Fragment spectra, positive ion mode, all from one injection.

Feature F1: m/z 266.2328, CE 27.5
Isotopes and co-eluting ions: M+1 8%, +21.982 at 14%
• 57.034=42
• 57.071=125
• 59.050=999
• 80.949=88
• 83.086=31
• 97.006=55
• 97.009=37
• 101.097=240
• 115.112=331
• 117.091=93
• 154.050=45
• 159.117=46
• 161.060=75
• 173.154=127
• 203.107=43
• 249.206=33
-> [M+NH4]+ of C13H28O4; a weak lead is Tri(propylene glycol) butyl ether, CCCCOCC(C)OCC(C)OCC(C)O or something close to it. Likely class: Organooxygen compounds. Estimated probability 0.54. It comes off at 1.1 min.
Peaks:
  57.034 = C3H5O+
  57.071 = C4H9+
  59.050 = C3H7O+
  101.097 = C6H13O+ loss of C7H19NO3
  115.112 = C7H15O+ loss of C6H17NO3
  117.091 = C6H13O2+ loss of C7H19NO2
  173.154 = C10H21O2+ loss of C3H11NO2
Chance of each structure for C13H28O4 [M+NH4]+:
  Tri(propylene glycol) butyl ether, CCCCOCC(C)OCC(C)OCC(C)O: 36%
  3-[3-(3-butoxypropoxy)propoxy]propan-1-ol, CCCCOCCCOCCCOCCCO: 14%
  other: 50%

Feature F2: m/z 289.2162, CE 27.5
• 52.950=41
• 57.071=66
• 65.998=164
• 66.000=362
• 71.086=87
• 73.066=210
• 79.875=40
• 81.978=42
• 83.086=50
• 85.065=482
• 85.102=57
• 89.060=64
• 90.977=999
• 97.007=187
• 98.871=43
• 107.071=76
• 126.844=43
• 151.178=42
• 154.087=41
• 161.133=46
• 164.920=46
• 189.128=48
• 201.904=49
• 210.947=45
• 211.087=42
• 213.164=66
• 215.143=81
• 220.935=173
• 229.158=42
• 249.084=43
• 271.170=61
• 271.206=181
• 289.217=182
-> Fragments with one fitting formula: 89.060 C4H9O2+, 85.102 C6H13+, 85.065 C5H9O+. No confident formula. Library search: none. The spectrum may be mixed. It comes off at 1.3 min.

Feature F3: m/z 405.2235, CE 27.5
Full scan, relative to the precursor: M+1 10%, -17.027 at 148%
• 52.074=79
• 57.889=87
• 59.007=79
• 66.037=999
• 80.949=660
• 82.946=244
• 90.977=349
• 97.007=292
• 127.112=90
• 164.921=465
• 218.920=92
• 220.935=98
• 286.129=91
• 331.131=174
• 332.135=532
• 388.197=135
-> Neutral losses: NH3 to 388.197. Fragments with one fitting formula: 127.112 C8H15O+. No confident formula. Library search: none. It comes off at 1.4 min.

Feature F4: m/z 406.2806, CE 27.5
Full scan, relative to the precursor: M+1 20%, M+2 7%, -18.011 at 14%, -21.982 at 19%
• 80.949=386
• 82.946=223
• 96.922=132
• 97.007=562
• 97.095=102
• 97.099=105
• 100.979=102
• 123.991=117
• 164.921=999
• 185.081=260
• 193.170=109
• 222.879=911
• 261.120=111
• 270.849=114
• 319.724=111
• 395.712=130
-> Ion formula probably C20H40NO7+. Much of the strong signal is not assigned to this ion. It comes off at 1.5 min.

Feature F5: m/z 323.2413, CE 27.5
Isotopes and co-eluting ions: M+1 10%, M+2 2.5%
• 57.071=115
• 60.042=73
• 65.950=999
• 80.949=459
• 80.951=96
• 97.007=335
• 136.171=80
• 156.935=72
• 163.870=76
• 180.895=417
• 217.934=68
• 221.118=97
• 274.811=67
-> Ion formula probably C19H32NO3+. What was isolated is the M+1 isotope of that ion. It comes off at 1.5 min.

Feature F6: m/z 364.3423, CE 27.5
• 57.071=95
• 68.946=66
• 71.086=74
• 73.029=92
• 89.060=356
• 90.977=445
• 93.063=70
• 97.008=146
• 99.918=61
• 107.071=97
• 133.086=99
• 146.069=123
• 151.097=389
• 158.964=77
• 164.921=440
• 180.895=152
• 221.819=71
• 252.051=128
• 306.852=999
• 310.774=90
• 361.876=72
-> Ion formula probably C20H46NO4+. Much of the strong signal is not assigned to this ion. The spectrum may be mixed. It comes off at 1.8 min.

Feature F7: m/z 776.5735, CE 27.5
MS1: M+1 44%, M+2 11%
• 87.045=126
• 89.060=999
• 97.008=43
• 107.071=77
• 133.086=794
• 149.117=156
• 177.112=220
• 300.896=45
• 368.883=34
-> Ion formula probably C38H82NO14+. Likely class: Organooxygen compounds. Estimated probability 0.50. It comes off at 2.0 min.
Peaks:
  87.045 = C4H7O2+
  89.060 = C4H9O2+
  107.071 = C4H11O3+
  133.086 = C6H13O3+
  149.117 = C7H17O3+
  177.112 = C8H17O4+
Chance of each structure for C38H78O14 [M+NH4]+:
  CCCCCCCCCCCCOCCOCCOCCOCCOCCOCCOCCOCCOCCOCCOCCOCCOCCO: 42%
  other: 58%

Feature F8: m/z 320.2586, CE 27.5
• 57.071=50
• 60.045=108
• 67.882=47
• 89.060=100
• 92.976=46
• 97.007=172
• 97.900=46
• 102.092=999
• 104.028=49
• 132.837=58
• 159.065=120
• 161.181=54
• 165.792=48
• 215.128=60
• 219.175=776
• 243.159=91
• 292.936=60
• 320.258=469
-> Ranked ion formulas (unconfirmed): C20H34NO2+ (37% of fragment height). Assuming C20H34NO2+: assigned ions: 219.175 C15H23O+, 102.092 C5H12NO+, 60.045 C2H6NO+, 57.071 C4H9+. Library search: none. The spectrum may be mixed. It comes off at 2.0 min.

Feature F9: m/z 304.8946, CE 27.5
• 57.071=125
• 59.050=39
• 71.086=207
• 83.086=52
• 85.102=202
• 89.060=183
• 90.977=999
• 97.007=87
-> Fragments with one fitting formula: 89.060 C4H9O2+, 85.102 C6H13+. Possible markers: 89.060 (polyethylene glycol unit). No confident formula. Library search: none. The spectrum may be mixed. It comes off at 2.2 min.

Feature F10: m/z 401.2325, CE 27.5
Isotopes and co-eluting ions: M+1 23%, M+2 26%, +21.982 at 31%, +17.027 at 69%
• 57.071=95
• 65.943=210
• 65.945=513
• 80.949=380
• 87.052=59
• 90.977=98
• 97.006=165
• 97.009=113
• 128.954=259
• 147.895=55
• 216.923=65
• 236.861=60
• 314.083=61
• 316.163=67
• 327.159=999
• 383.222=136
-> Ion C24H33O5+, likely [M+H]+ of C24H32O5; structure open. Much of the strong signal is not assigned to this ion. It comes off at 2.2 min.

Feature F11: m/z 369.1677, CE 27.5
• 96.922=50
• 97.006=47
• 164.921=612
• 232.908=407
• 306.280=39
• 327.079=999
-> The ion is C17H30KO6+. This ion alone may not settle the call. Much of the strong signal is not assigned to this ion. The spectrum may be mixed. It comes off at 2.3 min.

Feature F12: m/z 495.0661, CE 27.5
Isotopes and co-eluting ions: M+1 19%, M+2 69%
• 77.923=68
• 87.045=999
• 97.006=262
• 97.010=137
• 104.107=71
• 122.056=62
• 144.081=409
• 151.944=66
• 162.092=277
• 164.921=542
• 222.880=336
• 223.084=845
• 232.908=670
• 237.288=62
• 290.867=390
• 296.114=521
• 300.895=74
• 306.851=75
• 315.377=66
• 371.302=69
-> Fragments with one fitting formula: 144.081 C10H10N+, 104.107 C5H14NO+, 87.045 C4H7O2+. No confident formula. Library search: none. It comes off at 2.6 min.

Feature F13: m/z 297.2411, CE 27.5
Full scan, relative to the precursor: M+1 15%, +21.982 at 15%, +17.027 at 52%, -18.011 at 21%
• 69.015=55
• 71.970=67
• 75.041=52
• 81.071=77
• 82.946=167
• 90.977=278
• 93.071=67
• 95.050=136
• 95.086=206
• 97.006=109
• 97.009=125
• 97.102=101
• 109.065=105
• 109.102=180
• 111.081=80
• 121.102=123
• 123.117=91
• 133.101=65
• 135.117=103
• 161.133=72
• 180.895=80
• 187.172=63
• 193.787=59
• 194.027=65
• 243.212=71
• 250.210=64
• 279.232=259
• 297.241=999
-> Fragments with one fitting formula: 135.117 C10H15+, 123.117 C9H15+, 121.102 C9H13+, 111.081 C7H11O+, 109.102 C8H13+, 109.065 C7H9O+, 97.102 C7H13+, 95.086 C7H11+, 93.071 C7H9+. No confident formula. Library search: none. It comes off at 2.8 min.

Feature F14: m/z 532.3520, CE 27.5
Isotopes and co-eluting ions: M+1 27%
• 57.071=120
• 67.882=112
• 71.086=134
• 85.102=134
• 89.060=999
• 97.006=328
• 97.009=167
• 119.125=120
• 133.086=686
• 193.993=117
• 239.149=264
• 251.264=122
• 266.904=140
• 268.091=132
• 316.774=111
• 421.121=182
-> Fragments with one fitting formula: 133.086 C6H13O3+, 85.102 C6H13+. Possible markers: 133.086 (polyethylene glycol unit). No confident formula. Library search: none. It comes off at 2.9 min.

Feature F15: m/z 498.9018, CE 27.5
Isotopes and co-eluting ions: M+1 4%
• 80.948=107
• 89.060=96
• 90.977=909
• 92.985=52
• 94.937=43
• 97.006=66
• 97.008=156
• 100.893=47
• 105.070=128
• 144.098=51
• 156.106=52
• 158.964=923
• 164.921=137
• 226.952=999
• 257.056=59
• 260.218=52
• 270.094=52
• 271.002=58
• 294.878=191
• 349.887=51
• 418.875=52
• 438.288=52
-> Reads as inorganic or metal-containing ion. Estimated probability 0.80. It comes off at 2.9 min.

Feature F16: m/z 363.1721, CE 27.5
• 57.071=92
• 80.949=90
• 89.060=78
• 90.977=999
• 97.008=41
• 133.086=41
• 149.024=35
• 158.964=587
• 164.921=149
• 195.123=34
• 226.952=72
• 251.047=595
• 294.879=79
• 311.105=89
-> Ion formula probably C20H28O4P+. Much of the strong signal is not assigned to this ion. The spectrum may be mixed. It comes off at 3.0 min.

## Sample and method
Organism or sample type: Homo sapiens
Instrument: Thermo Q Exactive Orbitrap
Method: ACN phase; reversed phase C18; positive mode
Time: day 0
Extract: ACN phase
Material: Adipocyte spheroids
Strain: TERT-hWA
Treatment: adipogenic differentiation cocktail
Study: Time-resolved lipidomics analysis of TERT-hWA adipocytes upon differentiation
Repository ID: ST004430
